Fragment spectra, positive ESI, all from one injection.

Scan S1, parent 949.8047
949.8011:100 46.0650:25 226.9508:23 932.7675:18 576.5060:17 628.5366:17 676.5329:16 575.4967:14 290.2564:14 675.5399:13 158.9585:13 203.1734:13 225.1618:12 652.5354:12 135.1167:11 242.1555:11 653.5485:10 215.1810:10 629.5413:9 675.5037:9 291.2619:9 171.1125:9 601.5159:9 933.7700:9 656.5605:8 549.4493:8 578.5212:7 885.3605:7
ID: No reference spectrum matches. No formula scored well. Fragments with one fitting formula: 171.1125 C8H15N2O2+, 135.1167 C10H15+, 46.0650 C2H8N+.

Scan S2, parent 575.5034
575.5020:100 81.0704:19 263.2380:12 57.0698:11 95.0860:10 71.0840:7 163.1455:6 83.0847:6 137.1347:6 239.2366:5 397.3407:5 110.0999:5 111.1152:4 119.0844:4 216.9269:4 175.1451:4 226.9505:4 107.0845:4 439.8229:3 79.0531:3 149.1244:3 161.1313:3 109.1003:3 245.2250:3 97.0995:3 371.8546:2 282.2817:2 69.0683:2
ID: Composition C37H67O4+; not identified further.

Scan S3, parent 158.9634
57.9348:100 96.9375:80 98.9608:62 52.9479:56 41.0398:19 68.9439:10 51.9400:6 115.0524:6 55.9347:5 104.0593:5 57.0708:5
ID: Likely inorganic or metal-containing ion. Estimated probability 0.80.

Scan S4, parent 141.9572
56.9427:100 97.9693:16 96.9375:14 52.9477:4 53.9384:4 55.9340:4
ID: Likely inorganic or metal-containing ion. Estimated probability 0.80.

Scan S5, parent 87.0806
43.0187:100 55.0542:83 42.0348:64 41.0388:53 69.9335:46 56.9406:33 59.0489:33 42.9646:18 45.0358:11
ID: Likely formula C5H10O ([M+H]+, ion C5H11O+). This spectrum alone may not be enough to confirm it. Estimated probability 0.70.
Chance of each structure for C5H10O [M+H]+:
2-methyl-3-buten-2-ol, C=CC(C)(C)O (18%)
2-Pentanone, CCCC(C)=O (9%)
Pentanal, CCCCC=O (4%)
other (69%)
Peak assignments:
41.0388 = C3H5+ (C2H6O lost)
43.0187 = C2H3O+ (C3H8 lost)
55.0542 = C4H7+ (CH4O lost)
59.0489 = C3H7O+ (C2H4 lost)

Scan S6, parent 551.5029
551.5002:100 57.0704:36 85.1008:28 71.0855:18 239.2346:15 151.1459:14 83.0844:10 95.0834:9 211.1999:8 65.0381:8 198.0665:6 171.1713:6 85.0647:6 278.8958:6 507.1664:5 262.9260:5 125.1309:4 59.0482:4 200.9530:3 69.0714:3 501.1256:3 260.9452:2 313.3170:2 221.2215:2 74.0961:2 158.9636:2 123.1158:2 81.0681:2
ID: Tentative composition C35H67O4+. Estimated probability 0.86.
Peak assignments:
57.0704 = C4H9+
59.0482 = C3H7O+
65.0381 = C5H5+
71.0855 = C5H11+
83.0844 = C6H11+
85.0647 = C5H9O+
85.1008 = C6H13+
123.1158 = C9H15+
551.5002 = precursor

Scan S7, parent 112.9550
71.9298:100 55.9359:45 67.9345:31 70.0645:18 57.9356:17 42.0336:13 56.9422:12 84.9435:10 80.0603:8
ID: Likely inorganic or metal-containing ion. Estimated probability 0.80.

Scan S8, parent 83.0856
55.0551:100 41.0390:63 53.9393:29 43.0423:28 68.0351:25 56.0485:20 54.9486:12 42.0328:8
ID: Tentative composition C6H11+. This spectrum alone may not be enough to confirm it. Estimated probability 0.79.
Peak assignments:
41.0390 = C3H5+ (C3H6 lost)
55.0551 = C4H7+ (C2H4 lost)

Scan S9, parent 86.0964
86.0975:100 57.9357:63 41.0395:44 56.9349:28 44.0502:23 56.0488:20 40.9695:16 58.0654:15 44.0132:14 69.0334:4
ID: Tentative composition C5H12N+. This spectrum alone may not be enough to confirm it.

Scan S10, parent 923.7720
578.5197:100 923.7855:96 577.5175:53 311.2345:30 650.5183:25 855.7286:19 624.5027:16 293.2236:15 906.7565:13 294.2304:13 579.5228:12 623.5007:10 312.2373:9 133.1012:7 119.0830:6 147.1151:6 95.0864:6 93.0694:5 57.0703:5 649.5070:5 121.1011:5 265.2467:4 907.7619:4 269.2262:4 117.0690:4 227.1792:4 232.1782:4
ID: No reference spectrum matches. No formula scored well. Fragments with one fitting formula: 133.1012 C10H13+, 93.0694 C7H9+.

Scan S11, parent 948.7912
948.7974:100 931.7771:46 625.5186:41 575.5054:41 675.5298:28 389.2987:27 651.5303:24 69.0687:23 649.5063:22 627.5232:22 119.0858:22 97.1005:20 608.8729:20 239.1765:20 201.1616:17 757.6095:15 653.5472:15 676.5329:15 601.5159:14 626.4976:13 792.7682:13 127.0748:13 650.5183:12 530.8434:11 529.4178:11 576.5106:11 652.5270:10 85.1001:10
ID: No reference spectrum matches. No formula scored well. Fragments with one fitting formula: 127.0748 C7H11O2+, 119.0858 C9H11+, 97.1005 C7H13+.

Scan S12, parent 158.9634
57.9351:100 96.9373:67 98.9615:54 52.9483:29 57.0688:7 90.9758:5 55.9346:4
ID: Likely inorganic or metal-containing ion. Estimated probability 0.80.

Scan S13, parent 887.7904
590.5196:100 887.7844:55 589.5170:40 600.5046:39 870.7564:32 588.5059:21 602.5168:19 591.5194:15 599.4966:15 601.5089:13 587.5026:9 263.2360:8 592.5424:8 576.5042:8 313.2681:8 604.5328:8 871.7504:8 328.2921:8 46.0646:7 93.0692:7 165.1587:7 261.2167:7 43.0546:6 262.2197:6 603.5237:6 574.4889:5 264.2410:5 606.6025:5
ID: Tentative composition C56H104NO6+. What was isolated is the M+1 isotope of that ion.

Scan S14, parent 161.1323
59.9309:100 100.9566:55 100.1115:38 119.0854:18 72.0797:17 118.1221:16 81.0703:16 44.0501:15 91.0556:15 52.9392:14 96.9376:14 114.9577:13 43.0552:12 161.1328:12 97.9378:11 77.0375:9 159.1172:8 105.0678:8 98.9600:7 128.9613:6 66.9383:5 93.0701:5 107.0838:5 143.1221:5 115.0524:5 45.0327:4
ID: Tentative composition C12H17+. This spectrum alone may not be enough to confirm it. Some main peaks are unassigned, so the spectrum may be mixed.

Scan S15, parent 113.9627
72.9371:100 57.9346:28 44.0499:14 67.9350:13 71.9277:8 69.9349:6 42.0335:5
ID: Likely inorganic or metal-containing ion. Estimated probability 0.80.

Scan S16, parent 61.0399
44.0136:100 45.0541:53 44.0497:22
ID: Tentative composition CH5N2O+. Estimated probability 0.55.
Chance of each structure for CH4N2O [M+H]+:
Urea, NC(N)=O (45%)
other (55%)
Peak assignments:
44.0136 = CH2NO+ (NH3 lost)

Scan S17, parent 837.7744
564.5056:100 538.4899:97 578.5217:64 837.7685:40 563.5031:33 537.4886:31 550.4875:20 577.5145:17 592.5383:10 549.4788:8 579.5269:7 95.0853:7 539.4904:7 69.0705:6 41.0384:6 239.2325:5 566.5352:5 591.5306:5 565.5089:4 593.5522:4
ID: Tentative composition C52H102NO6+. What was isolated is the M+1 isotope of that ion.

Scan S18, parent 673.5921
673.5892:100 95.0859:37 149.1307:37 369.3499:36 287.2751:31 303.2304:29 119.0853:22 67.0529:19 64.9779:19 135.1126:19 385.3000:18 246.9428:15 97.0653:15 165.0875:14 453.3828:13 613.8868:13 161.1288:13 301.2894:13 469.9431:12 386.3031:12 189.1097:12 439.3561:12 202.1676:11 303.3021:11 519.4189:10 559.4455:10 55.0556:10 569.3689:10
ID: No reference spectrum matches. No formula scored well. Fragments with one fitting formula: 135.1126 C5H15N2O2+, 119.0853 C9H11+, 95.0859 C7H11+.

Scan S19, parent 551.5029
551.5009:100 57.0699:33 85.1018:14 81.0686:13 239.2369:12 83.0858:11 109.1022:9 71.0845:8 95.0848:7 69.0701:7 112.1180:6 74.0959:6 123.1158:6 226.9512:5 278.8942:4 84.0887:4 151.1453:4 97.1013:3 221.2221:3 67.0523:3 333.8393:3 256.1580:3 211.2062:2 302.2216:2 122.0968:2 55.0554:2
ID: Composition C35H67O4+; not identified further. A better scan would help confirm this. Estimated probability 0.97.
Peak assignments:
57.0699 = C4H9+
69.0701 = C5H9+
71.0845 = C5H11+
83.0858 = C6H11+
85.1018 = C6H13+
95.0848 = C7H11+
97.1013 = C7H13+
123.1158 = C9H15+
239.2369 = C16H31O+
551.5009 = precursor

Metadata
Organism or sample type: Homo sapiens
Instrument: 6545 Q-TOF LC/MS
Dataset: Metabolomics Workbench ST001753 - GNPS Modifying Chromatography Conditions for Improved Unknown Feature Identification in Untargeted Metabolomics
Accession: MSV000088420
